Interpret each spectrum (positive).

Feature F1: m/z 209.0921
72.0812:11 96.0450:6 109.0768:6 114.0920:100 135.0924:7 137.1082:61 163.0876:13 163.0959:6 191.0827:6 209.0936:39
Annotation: Ion C10H13N2O3+, likely [M+H]+ of C10H12N2O3; structure open. CE 30.

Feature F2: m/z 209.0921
87.0446:100[C4H7O2+] 114.0920:6 123.0924:84[C7H11N2+ (loss of C3H2O3)] 137.1082:4[C8H13N2+ (loss of C2O3)] 163.0876:5[C9H11N2O+ (loss of CH2O2)] 209.0943:8[precursor]
Annotation: Ion C10H13N2O3+, likely [M+H]+ of C10H12N2O3; structure open. Confidence 0.76. CE 30.

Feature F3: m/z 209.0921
87.0446:100[C4H7O2+] 114.0921:9 123.0925:83[C7H11N2+ (loss of C3H2O3)] 163.0876:7[C9H11N2O+ (loss of CH2O2)] 191.1192:6 209.0945:9[precursor]
Annotation: Ion C10H13N2O3+, likely [M+H]+ of C10H12N2O3; structure open. Confidence 0.76. CE 30.

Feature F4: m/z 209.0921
84.0450:3 87.0446:100[C4H7O2+] 114.0920:3 123.0925:83[C7H11N2+ (loss of C3H2O3)] 209.0935:9[precursor]
Annotation: Ion C10H13N2O3+, likely [M+H]+ of C10H12N2O3; structure open. Confidence 0.77. CE 30.

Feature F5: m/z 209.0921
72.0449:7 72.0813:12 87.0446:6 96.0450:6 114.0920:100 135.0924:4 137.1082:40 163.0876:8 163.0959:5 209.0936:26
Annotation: Ion C10H13N2O3+, likely [M+H]+ of C10H12N2O3; structure open. CE 30.

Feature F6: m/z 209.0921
72.0812:12[C4H10N+] 87.0446:11[C4H7O2+] 109.0767:9[C6H9N2+] 114.0920:100 125.0717:11[C6H9N2O+ (loss of C4H4O2)] 137.1082:78[C8H13N2+ (loss of C2O3)] 163.0875:17[C9H11N2O+ (loss of CH2O2)] 163.0959:11 191.1190:9 209.0939:57[precursor]
Annotation: Ion C10H13N2O3+, likely [M+H]+ of C10H12N2O3; structure open. Confidence 0.80. CE 30.

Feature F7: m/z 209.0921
87.0446:100[C4H7O2+] 123.0924:87[C7H11N2+ (loss of C3H2O3)] 209.0939:4[precursor]
Annotation: Ion C10H13N2O3+, likely [M+H]+ of C10H12N2O3; structure open. Confidence 0.77. CE 30.

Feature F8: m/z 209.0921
84.0450:4[C4H6NO+] 87.0446:100[C4H7O2+] 114.0922:5 123.0925:85[C7H11N2+ (loss of C3H2O3)] 191.1189:3 209.0944:6[precursor]
Annotation: Ion C10H13N2O3+, likely [M+H]+ of C10H12N2O3; structure open. Confidence 0.77. CE 30.

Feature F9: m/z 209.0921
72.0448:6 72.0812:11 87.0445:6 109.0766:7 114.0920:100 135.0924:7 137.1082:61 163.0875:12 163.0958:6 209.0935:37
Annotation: Ion C10H13N2O3+, likely [M+H]+ of C10H12N2O3; structure open. CE 30.

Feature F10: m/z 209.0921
87.0446:100[C4H7O2+] 123.0925:83[C7H11N2+ (loss of C3H2O3)]
Annotation: Ion C10H13N2O3+, likely [M+H]+ of C10H12N2O3; structure open. Confidence 0.77. CE 30.

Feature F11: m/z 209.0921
87.0446:83[C4H7O2+] 114.0921:100 123.0924:75[C7H11N2+ (loss of C3H2O3)] 137.1082:94[C8H13N2+ (loss of C2O3)] 163.0876:32[C9H11N2O+ (loss of CH2O2)] 209.0949:81[precursor]
Annotation: Ion C10H13N2O3+, likely [M+H]+ of C10H12N2O3; structure open. This scan alone may not settle the call. Confidence 0.77. CE 30.

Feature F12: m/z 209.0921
84.0448:3 87.0446:100[C4H7O2+] 123.0924:83[C7H11N2+ (loss of C3H2O3)] 209.0934:4[precursor]
Annotation: Ion C10H13N2O3+, likely [M+H]+ of C10H12N2O3; structure open. Confidence 0.77. CE 30.

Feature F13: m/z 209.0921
87.0446:100[C4H7O2+] 123.0924:90[C7H11N2+ (loss of C3H2O3)] 209.0938:3[precursor]
Annotation: Ion C10H13N2O3+, likely [M+H]+ of C10H12N2O3; structure open. Confidence 0.77. CE 30.

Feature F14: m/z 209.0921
87.0446:100[C4H7O2+] 114.0921:5 123.0925:79[C7H11N2+ (loss of C3H2O3)] 209.0931:10[precursor]
Annotation: Ion C10H13N2O3+, likely [M+H]+ of C10H12N2O3; structure open. Confidence 0.77. CE 30.

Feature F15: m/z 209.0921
87.0446:100[C4H7O2+] 123.0924:88[C7H11N2+ (loss of C3H2O3)] 209.0941:4[precursor]
Annotation: Ion C10H13N2O3+, likely [M+H]+ of C10H12N2O3; structure open. Confidence 0.77. CE 30.

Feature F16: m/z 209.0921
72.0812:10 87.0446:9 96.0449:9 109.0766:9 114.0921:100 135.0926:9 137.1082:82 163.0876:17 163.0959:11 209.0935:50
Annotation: Ion C10H13N2O3+, likely [M+H]+ of C10H12N2O3; structure open. CE 30.

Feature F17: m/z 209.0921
84.0449:3 87.0446:100[C4H7O2+] 123.0924:84[C7H11N2+ (loss of C3H2O3)] 209.0927:4[precursor]
Annotation: Ion C10H13N2O3+, likely [M+H]+ of C10H12N2O3; structure open. Confidence 0.77. CE 30.

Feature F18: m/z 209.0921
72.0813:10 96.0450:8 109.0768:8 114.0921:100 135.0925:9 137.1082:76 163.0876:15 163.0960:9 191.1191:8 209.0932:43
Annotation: Ion C10H13N2O3+, likely [M+H]+ of C10H12N2O3; structure open. CE 30.

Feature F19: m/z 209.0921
87.0446:36[C4H7O2+] 114.0921:100 123.0925:27[C7H11N2+ (loss of C3H2O3)] 137.1082:83[C8H13N2+ (loss of C2O3)] 163.0876:21[C9H11N2O+ (loss of CH2O2)] 191.1193:23 209.0947:69[precursor]
Annotation: Ion C10H13N2O3+, likely [M+H]+ of C10H12N2O3; structure open. Confidence 0.83. CE 30.

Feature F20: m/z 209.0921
84.0449:3 87.0446:100[C4H7O2+] 123.0925:85[C7H11N2+ (loss of C3H2O3)] 209.0935:8[precursor]
Annotation: Ion C10H13N2O3+, likely [M+H]+ of C10H12N2O3; structure open. Confidence 0.77. CE 30.

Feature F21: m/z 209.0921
87.0446:100[C4H7O2+] 114.0920:57 123.0924:85[C7H11N2+ (loss of C3H2O3)] 137.1083:49[C8H13N2+ (loss of C2O3)] 163.0875:24[C9H11N2O+ (loss of CH2O2)] 209.0941:42[precursor]
Annotation: Ion C10H13N2O3+, likely [M+H]+ of C10H12N2O3; structure open. This scan alone may not settle the call. Confidence 0.77. CE 30.

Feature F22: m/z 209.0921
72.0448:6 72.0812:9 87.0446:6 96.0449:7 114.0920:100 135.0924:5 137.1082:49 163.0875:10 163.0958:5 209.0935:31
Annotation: Ion C10H13N2O3+, likely [M+H]+ of C10H12N2O3; structure open. CE 30.

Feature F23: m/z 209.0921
87.0446:100[C4H7O2+] 114.0921:27 123.0925:79[C7H11N2+ (loss of C3H2O3)] 137.1082:20[C8H13N2+ (loss of C2O3)] 209.0943:26[precursor]
Annotation: Ion C10H13N2O3+, likely [M+H]+ of C10H12N2O3; structure open. Confidence 0.75. CE 30.

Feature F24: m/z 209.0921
87.0446:100[C4H7O2+] 123.0924:82[C7H11N2+ (loss of C3H2O3)] 209.0933:4[precursor]
Annotation: Ion C10H13N2O3+, likely [M+H]+ of C10H12N2O3; structure open. Confidence 0.77. CE 30.

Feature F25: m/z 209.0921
72.0812:13[C4H10N+] 87.0446:19[C4H7O2+] 114.0920:100 123.0925:14[C7H11N2+ (loss of C3H2O3)] 125.0715:13[C6H9N2O+ (loss of C4H4O2)] 135.0925:12[C8H11N2+ (loss of C2H2O3)] 137.1082:84[C8H13N2+ (loss of C2O3)] 163.0876:19[C9H11N2O+ (loss of CH2O2)] 191.1188:13 209.0942:67[precursor]
Annotation: Ion C10H13N2O3+, likely [M+H]+ of C10H12N2O3; structure open. Confidence 0.78. CE 30.

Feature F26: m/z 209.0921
84.0450:3 87.0446:100[C4H7O2+] 123.0924:87[C7H11N2+ (loss of C3H2O3)] 209.0937:3[precursor]
Annotation: Ion C10H13N2O3+, likely [M+H]+ of C10H12N2O3; structure open. Confidence 0.77. CE 30.

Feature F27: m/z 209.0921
87.0446:100[C4H7O2+] 123.0924:88[C7H11N2+ (loss of C3H2O3)] 209.0925:4[precursor]
Annotation: Ion C10H13N2O3+, likely [M+H]+ of C10H12N2O3; structure open. Confidence 0.77. CE 30.

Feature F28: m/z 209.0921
84.0450:4 87.0446:100[C4H7O2+] 114.0920:3 123.0925:87[C7H11N2+ (loss of C3H2O3)] 191.1193:3 209.0945:4[precursor]
Annotation: Ion C10H13N2O3+, likely [M+H]+ of C10H12N2O3; structure open. Confidence 0.77. CE 30.

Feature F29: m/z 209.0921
87.0446:100[C4H7O2+] 123.0925:80[C7H11N2+ (loss of C3H2O3)] 209.0917:7[precursor]
Annotation: Ion C10H13N2O3+, likely [M+H]+ of C10H12N2O3; structure open. Confidence 0.77. CE 30.

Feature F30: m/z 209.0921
87.0446:100[C4H7O2+] 114.0920:17 123.0925:90[C7H11N2+ (loss of C3H2O3)] 137.1082:9[C8H13N2+ (loss of C2O3)] 163.0877:10[C9H11N2O+ (loss of CH2O2)] 191.1190:10 209.0943:15[precursor]
Annotation: Ion C10H13N2O3+, likely [M+H]+ of C10H12N2O3; structure open. Confidence 0.75. CE 30.

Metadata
Mass spectrometer: Thermo Orbitrap Exploris 480
Run details: extract: 50% methanol, C18 solid phase extraction; material: feces; clinical group: ME/CFS patient; condition: MECFS; sample source: Fecal sample
Study: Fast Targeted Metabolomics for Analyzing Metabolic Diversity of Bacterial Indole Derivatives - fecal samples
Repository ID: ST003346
